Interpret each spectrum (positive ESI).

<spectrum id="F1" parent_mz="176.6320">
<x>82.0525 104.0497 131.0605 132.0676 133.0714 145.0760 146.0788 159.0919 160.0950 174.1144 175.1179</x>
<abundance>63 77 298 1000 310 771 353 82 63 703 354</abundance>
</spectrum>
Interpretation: Unassigned. RT = 6.1 min

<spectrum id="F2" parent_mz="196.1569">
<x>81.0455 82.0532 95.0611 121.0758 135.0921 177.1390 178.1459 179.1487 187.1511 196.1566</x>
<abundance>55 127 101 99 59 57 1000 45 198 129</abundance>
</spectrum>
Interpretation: Precursor loses H2O to 178.1459. By mass alone: 135.0921 C8H11N2+, 121.0758 C7H9N2+. RT = 6.4 min

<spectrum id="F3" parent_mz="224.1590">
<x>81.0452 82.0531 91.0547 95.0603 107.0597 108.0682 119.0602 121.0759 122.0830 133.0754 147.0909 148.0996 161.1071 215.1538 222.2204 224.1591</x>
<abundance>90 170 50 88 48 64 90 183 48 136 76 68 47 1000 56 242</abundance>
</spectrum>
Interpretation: No annotation. RT = 7.0 min

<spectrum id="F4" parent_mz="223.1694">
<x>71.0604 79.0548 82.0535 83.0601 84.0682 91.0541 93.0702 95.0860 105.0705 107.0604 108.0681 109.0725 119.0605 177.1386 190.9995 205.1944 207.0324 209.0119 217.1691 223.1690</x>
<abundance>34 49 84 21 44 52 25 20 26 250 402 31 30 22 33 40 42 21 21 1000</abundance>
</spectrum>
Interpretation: By mass alone: 95.0860 C7H11+, 93.0702 C7H9+, 91.0541 C7H7+, 79.0548 C6H7+. RT = 7.4 min

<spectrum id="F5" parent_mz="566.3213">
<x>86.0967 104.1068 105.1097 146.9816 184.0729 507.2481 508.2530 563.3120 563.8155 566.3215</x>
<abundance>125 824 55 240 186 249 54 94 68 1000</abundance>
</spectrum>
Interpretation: A weak lead: LPC 20:4, C28H50NO7P, [M+Na]+. Estimated probability 0.53. RT = 9.4 min.
Annotated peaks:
- 86.0967 = C5H12N+
- 104.1068 = C5H14NO+
- 146.9816 = C2H5NaO4P+
- 507.2481 = C25H41NaO7P+
- 566.3215 = C28H50NNaO7P+ precursor

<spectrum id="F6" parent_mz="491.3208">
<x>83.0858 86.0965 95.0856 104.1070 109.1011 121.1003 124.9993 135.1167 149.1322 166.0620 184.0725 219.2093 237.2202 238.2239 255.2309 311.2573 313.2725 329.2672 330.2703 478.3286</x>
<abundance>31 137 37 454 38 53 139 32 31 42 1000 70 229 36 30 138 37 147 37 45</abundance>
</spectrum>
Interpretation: Precursor loses C6H10O5 to 329.2672, C6H12O6 to 311.2573. By mass alone: 104.1070 C5H14NO+, 86.0965 C5H12N+. Often a marker: 104.1070 (choline); isomers are possible. RT = 9.8 min

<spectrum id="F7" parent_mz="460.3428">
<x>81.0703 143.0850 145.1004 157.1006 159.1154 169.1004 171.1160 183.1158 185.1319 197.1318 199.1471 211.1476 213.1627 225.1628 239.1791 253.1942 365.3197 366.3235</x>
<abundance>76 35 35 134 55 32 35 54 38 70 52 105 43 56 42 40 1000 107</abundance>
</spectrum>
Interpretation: By mass alone: 157.1006 C12H13+, 81.0703 C6H9+. Ranked ion formulas (unconfirmed): C28H46NO4+, score 0.26. RT = 11.2 min

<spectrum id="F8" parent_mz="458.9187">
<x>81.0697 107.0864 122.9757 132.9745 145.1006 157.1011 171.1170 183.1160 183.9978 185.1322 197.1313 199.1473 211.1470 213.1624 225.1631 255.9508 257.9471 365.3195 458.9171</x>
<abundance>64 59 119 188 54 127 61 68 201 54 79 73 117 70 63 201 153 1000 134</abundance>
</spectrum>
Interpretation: By mass alone: 171.1170 C13H15+, 157.1011 C12H13+, 145.1006 C11H13+, 81.0697 C6H9+. RT = 11.2 min

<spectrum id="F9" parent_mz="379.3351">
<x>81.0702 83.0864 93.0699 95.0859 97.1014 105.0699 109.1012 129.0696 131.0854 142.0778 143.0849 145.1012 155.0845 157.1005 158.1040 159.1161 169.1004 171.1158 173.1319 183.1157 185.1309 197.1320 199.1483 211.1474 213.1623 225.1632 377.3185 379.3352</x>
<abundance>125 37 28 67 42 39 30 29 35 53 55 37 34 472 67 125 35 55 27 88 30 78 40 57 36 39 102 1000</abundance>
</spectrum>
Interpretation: Likely formula C28H46O2 ([M+H-2H2O]+, ion C28H43+). Estimated probability 0.74. RT = 12.2 min.
Annotated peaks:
- 81.0702 = C6H9+
- 83.0864 = C6H11+
- 93.0699 = C7H9+
- 95.0859 = C7H11+
- 97.1014 = C7H13+
- 105.0699 = C8H9+
- 109.1012 = C8H13+
- 129.0696 = C10H9+
- 131.0854 = C10H11+
- 142.0778 = C11H10+•
- 143.0849 = C11H11+
- 145.1012 = C11H13+
- 155.0845 = C12H11+
- 157.1005 = C12H13+
- 159.1161 = C12H15+
- 169.1004 = C13H13+
- 171.1158 = C13H15+
- 173.1319 = C13H17+
- 183.1157 = C14H15+
- 197.1320 = C15H17+
- 199.1483 = C15H19+
- 211.1474 = C16H19+
- 225.1632 = C17H21+
- 379.3352 = C28H43+ precursor

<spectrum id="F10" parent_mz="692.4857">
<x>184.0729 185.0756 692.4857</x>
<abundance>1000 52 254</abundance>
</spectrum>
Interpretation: The ion is C36H71NO9P+. Estimated probability 0.97. RT = 13.4 min.
Annotated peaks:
- 184.0729 = C5H15NO4P+
- 692.4857 = C36H71NO9P+ precursor

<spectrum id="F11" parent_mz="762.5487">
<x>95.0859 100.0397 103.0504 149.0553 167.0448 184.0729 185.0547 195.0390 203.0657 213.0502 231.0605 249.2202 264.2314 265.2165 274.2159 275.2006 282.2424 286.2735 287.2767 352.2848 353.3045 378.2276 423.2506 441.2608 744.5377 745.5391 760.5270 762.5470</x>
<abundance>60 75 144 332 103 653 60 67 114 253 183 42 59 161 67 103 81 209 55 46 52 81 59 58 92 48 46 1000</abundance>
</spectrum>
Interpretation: Precursor loses H2O to 744.5377. By mass alone: 103.0504 C3H7N2O2+, 100.0397 C4H6NO2+, 95.0859 C7H11+. RT = 16.6 min

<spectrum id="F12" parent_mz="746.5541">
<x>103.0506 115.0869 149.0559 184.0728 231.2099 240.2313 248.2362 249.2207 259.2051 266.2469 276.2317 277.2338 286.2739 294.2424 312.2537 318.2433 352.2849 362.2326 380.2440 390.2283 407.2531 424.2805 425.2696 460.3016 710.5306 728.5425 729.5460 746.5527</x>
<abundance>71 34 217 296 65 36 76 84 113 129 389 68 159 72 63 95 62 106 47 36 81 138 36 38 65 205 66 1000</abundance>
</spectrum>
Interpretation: Precursor loses H2O to 728.5425. By mass alone: 115.0869 C5H11N2O+, 103.0506 C3H7N2O2+. RT = 16.7 min

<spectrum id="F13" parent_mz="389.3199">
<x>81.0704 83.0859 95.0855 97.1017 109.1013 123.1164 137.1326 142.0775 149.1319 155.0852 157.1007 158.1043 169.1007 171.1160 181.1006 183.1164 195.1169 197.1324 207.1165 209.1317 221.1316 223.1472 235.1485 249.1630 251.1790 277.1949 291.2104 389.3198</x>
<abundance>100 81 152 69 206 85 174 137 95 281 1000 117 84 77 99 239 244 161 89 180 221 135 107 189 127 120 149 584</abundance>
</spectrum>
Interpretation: Ion formula probably C29H41+. This ion alone may not settle the call. Estimated probability 0.68. RT = 17.5 min.
Annotated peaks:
- 81.0704 = C6H9+
- 83.0859 = C6H11+
- 95.0855 = C7H11+
- 97.1017 = C7H13+
- 109.1013 = C8H13+
- 123.1164 = C9H15+
- 137.1326 = C10H17+
- 142.0775 = C11H10+•
- 149.1319 = C11H17+
- 155.0852 = C12H11+
- 157.1007 = C12H13+
- 169.1007 = C13H13+
- 171.1160 = C13H15+
- 181.1006 = C14H13+
- 183.1164 = C14H15+
- 195.1169 = C15H15+
- 197.1324 = C15H17+
- 207.1165 = C16H15+
- 209.1317 = C16H17+
- 221.1316 = C17H17+
- 223.1472 = C17H19+
- 235.1485 = C18H19+
- 249.1630 = C19H21+
- 251.1790 = C19H23+
- 277.1949 = C21H25+
- 291.2104 = C22H27+
- 389.3198 = C29H41+ precursor

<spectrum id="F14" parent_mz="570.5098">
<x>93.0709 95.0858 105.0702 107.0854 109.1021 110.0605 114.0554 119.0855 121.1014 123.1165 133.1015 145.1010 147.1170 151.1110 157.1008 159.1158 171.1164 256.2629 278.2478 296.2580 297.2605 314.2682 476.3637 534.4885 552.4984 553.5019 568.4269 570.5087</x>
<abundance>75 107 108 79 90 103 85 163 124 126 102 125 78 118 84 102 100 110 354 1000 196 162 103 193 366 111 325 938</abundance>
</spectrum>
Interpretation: A weak lead: Cer 34:1;O4, C34H67NO5, [M+H]+. Estimated probability 0.68. RT = 17.7 min.
Annotated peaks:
- 95.0858 = C7H11+
- 105.0702 = C8H9+
- 107.0854 = C8H11+
- 109.1021 = C8H13+
- 110.0605 = C6H8NO+
- 114.0554 = C5H8NO2+
- 119.0855 = C9H11+
- 121.1014 = C9H13+
- 123.1165 = C9H15+
- 133.1015 = C10H13+
- 145.1010 = C11H13+
- 147.1170 = C11H15+
- 151.1110 = C10H15O+
- 157.1008 = C12H13+
- 159.1158 = C12H15+
- 171.1164 = C13H15+
- 256.2629 = C16H34NO+
- 278.2478 = C18H32NO+
- 296.2580 = C18H34NO2+
- 314.2682 = C18H36NO3+
- 534.4885 = C34H64NO3+
- 552.4984 = C34H66NO4+
- 570.5087 = C34H68NO5+ precursor

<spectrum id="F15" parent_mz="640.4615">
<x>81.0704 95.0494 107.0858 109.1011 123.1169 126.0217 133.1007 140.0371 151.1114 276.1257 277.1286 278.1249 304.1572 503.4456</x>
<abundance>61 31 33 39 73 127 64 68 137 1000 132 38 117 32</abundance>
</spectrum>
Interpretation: By mass alone: 151.1114 C10H15O+, 133.1007 C10H13+, 123.1169 C9H15+, 81.0704 C6H9+. RT = 17.8 min

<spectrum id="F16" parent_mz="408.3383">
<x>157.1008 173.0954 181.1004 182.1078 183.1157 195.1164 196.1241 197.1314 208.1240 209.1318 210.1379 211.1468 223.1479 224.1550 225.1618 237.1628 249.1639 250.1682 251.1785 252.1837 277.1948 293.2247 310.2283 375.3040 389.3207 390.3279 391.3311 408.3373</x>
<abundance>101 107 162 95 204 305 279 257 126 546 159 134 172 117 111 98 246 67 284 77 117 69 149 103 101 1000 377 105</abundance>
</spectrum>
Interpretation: Precursor loses H2O to 390.3279. By mass alone: 157.1008 C12H13+. RT = 17.9 min

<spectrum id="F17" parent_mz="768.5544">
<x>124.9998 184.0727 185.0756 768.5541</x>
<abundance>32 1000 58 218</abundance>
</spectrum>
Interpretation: Ion formula probably C43H79NO8P+. RT = 21.5 min.
Annotated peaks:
- 184.0727 = C5H15NO4P+
- 768.5541 = C43H79NO8P+ precursor

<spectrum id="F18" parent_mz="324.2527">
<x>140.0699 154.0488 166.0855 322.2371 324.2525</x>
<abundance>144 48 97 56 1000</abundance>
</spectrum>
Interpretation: Ion formula probably C19H34NO3+. Estimated probability 0.76. RT = 21.6 min.
Annotated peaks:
- 140.0699 = C7H10NO2+
- 154.0488 = C7H8NO3+
- 166.0855 = C9H12NO2+
- 324.2525 = C19H34NO3+ precursor

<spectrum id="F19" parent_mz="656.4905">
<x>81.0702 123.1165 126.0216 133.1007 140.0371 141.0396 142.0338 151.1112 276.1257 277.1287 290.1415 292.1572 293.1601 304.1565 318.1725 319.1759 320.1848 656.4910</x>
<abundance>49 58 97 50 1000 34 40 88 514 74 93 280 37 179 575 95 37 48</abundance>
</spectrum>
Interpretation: By mass alone: 133.1007 C10H13+, 123.1165 C9H15+. RT = 21.6 min

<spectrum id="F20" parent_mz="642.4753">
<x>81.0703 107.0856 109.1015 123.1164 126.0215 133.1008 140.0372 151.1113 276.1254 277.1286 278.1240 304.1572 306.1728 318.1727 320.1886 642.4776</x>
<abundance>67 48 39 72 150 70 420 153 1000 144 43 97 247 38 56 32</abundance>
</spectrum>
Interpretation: By mass alone: 151.1113 C10H15O+, 133.1008 C10H13+, 123.1164 C9H15+, 81.0703 C6H9+. RT = 21.6 min

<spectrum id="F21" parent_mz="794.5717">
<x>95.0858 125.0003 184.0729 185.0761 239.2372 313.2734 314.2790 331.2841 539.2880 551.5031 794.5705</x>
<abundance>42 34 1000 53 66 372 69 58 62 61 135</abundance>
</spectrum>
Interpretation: Ion formula probably C45H81NO8P+. A better scan would help confirm this. Estimated probability 0.82. RT = 24.5 min.
Annotated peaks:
- 95.0858 = C7H11+
- 184.0729 = C5H15NO4P+
- 239.2372 = C16H31O+
- 313.2734 = C19H37O3+
- 331.2841 = C19H39O4+
- 551.5031 = C35H67O4+
- 794.5705 = C45H81NO8P+ precursor

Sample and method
Organism: Lamellodysidea (sponge)
Setting: Solomon Islands
Method: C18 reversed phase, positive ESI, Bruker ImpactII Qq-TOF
Extract: dichloromethane-methanol (1:1)
Material: frozen sponge tissue
Title: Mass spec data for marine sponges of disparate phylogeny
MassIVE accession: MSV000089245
